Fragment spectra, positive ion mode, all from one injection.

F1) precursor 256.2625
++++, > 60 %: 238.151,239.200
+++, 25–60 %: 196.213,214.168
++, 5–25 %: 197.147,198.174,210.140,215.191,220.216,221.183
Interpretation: Best ion formula, uncertain: C16H34NO+. This scan alone may not settle the call. Some main peaks are unassigned, so the spectrum may be mixed. RT 76.7 min.

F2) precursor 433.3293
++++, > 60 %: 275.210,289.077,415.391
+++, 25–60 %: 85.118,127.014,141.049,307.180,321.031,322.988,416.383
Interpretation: Best ion formula, uncertain: C27H45O4+. This scan alone may not settle the call. Some main peaks are unassigned, so the spectrum may be mixed. RT 76.8 min.

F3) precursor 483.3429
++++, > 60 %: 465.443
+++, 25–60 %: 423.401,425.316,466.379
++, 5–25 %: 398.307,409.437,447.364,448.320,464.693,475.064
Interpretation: Best ion formula, uncertain: C29H48NaO4+. Another ion of the same compound would help confirm this. RT 76.9 min.

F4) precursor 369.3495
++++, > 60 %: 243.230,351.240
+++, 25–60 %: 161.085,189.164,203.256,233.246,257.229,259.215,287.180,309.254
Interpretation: Composition C27H45+; not identified further. This scan alone may not settle the call. Some main peaks are unassigned, so the spectrum may be mixed. RT 76.9 min.

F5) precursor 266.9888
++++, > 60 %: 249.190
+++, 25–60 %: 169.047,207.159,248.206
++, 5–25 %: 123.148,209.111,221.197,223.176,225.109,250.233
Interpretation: Likely inorganic or metal-containing ion. This scan alone may not settle the call. Estimated probability 0.78. RT 77.0 min.

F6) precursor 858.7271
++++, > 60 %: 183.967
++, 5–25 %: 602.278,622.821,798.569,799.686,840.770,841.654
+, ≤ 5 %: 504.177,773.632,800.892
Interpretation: Best ion formula, uncertain: C50H101NO7P+. Another ion of the same compound would help confirm this. Some main peaks are unassigned, so the spectrum may be mixed. RT 77.0 min.

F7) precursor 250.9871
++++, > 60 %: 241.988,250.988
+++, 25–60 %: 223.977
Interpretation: Likely inorganic or metal-containing ion. Estimated probability 0.80. RT 77.0 min.

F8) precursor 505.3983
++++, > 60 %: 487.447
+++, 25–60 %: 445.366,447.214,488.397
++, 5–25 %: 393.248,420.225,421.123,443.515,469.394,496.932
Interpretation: Best ion formula, uncertain: C30H53N2O4+. This scan alone may not settle the call. RT 77.2 min.

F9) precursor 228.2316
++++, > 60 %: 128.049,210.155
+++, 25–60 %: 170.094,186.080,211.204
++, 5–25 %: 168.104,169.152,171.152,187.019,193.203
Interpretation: Best ion formula, uncertain: C14H30NO+. Some main peaks are unassigned, so the spectrum may be mixed. RT 77.3 min.

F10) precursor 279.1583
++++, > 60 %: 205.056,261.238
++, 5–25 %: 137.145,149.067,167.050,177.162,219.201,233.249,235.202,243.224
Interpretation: Composition C16H23O4+; not identified further. This scan alone may not settle the call. Some main peaks are unassigned, so the spectrum may be mixed. RT 77.3 min.

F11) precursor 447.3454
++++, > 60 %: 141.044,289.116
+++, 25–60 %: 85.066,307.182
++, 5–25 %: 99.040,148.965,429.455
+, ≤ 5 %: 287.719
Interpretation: Best ion formula, uncertain: C28H47O4+. This scan alone may not settle the call. Some main peaks are unassigned, so the spectrum may be mixed. RT 77.4 min.

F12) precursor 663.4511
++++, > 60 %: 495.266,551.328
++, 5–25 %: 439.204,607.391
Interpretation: [M+H]+ of C42H63O4P; best candidate, uncertain: Tris(2,4-di-tert-butylphenyl)phosphate, CC(C)(C)c1ccc(OP(=O)(Oc2ccc(C(C)(C)C)cc2C(C)(C)C)Oc2ccc(C(C)(C)C)cc2C(C)(C)C)c(C(C)(C)C)c1. Class: Organic phosphoric acids and derivatives. Estimated probability 0.54. RT 77.5 min.
Peak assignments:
439.204 C26H32O4P+
495.266 C30H40O4P+
551.328 C34H48O4P+
607.391 C38H56O4P+
Structure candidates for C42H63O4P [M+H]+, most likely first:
Tris(2,4-di-tert-butylphenyl)phosphate, CC(C)(C)c1ccc(OP(=O)(Oc2ccc(C(C)(C)C)cc2C(C)(C)C)Oc2ccc(C(C)(C)C)cc2C(C)(C)C)c(C(C)(C)C)c1: 54%
tris(3,5-ditert-butylphenyl) phosphate, CC(C)(C)c1cc(OP(=O)(Oc2cc(C(C)(C)C)cc(C(C)(C)C)c2)Oc2cc(C(C)(C)C)cc(C(C)(C)C)c2)cc(C(C)(C)C)c1: 4%
something else: 42%

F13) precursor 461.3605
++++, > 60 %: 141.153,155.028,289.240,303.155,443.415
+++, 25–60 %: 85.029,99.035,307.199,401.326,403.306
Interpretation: Best ion formula, uncertain: C29H49O4+. This scan alone may not settle the call. Some main peaks are unassigned, so the spectrum may be mixed. RT 77.6 min.

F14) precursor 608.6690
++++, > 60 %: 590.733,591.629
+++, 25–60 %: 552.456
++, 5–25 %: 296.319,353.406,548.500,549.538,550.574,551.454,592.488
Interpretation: Best ion formula, uncertain: C41H86NO+. RT 77.6 min.

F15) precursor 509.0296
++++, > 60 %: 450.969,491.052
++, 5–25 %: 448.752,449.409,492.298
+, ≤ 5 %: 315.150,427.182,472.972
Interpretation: Likely inorganic or metal-containing ion. This scan alone may not settle the call. Estimated probability 0.78. RT 77.6 min.

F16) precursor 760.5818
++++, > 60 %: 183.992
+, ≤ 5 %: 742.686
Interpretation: A weak lead: PC 34:1, C42H83NO8P, [M]+. This scan alone may not settle the call. Estimated probability 0.52. RT 77.7 min.
Peak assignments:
183.992 C7H5O4P+•

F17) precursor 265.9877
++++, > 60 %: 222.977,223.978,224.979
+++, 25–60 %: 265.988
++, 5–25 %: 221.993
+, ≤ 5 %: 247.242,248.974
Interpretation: Likely inorganic or metal-containing ion. Estimated probability 0.80. RT 77.7 min.

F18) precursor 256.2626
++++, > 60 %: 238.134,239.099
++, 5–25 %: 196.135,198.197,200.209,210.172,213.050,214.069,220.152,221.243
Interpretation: Best ion formula, uncertain: C16H34NO+. This scan alone may not settle the call. Some main peaks are unassigned, so the spectrum may be mixed. RT 77.7 min.

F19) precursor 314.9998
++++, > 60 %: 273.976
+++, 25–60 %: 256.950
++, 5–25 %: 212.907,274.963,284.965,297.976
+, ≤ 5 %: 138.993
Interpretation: Likely inorganic or metal-containing ion. Estimated probability 0.80. RT 77.8 min.

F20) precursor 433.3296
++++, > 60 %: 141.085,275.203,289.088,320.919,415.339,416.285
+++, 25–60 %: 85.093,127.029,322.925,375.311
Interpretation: Best ion formula, uncertain: C27H45O4+. Some main peaks are unassigned, so the spectrum may be mixed. RT 77.9 min.

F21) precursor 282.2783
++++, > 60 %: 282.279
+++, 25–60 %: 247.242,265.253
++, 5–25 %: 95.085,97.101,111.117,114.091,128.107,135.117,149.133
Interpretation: A weak lead: FA 18:1 amide, C18H35NO, [M+H]+. Estimated probability 0.61. RT 78.0 min.
Peak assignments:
95.085 C7H11+
97.101 C7H13+
111.117 C8H15+
114.091 C6H12NO+
128.107 C7H14NO+
135.117 C10H15+
149.133 C11H17+
247.242 C18H31+
265.253 C18H33O+
282.279 precursor

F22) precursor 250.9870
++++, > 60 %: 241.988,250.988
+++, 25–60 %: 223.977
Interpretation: Likely inorganic or metal-containing ion. Estimated probability 0.80. RT 78.0 min.

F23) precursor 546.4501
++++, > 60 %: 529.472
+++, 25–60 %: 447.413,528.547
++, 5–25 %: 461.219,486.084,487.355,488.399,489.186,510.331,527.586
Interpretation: Best ion formula, uncertain: C34H60NO4+. This scan alone may not settle the call. Some main peaks are unassigned, so the spectrum may be mixed. RT 78.1 min.

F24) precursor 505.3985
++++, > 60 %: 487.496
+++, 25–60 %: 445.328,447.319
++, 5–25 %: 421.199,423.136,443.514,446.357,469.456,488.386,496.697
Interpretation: Best ion formula, uncertain: C30H53N2O4+. This scan alone may not settle the call. RT 78.2 min.

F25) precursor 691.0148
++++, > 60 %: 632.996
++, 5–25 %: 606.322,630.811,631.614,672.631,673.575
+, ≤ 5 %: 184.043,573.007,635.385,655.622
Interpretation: Likely inorganic or metal-containing ion. This scan alone may not settle the call. Estimated probability 0.78. RT 78.2 min.

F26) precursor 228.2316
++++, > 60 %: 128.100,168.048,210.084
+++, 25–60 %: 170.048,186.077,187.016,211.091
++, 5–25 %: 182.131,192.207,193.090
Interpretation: Best ion formula, uncertain: C14H30NO+. Some main peaks are unassigned, so the spectrum may be mixed. RT 78.3 min.

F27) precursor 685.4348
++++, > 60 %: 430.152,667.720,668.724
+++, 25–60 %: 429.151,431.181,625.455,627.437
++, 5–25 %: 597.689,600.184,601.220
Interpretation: Composition C42H63NaO4P+; not identified further. Another ion of the same compound would help confirm this. RT 78.3 min.

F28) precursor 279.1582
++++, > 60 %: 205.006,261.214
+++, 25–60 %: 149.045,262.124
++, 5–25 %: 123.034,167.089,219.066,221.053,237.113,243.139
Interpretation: Composition C16H23O4+; not identified further. This scan alone may not settle the call. Some main peaks are unassigned, so the spectrum may be mixed. RT 78.4 min.

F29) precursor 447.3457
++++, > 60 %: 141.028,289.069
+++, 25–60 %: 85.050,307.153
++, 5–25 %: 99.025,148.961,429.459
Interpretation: Best ion formula, uncertain: C28H47O4+. This scan alone may not settle the call. Some main peaks are unassigned, so the spectrum may be mixed. RT 78.4 min.

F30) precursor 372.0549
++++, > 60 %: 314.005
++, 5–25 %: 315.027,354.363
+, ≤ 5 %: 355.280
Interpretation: Likely inorganic or metal-containing ion. This scan alone may not settle the call. Estimated probability 0.78. RT 78.4 min.

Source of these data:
Species: Homo sapiens
MS platform: LTQ Orbitrap Velos
Preparation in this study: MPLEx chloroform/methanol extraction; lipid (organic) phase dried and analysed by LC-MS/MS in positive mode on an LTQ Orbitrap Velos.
This injection: material: Calu-3 2B4 cells; method: lipidomics, positive mode; treatment: mock infection; time: 7 hours
Study: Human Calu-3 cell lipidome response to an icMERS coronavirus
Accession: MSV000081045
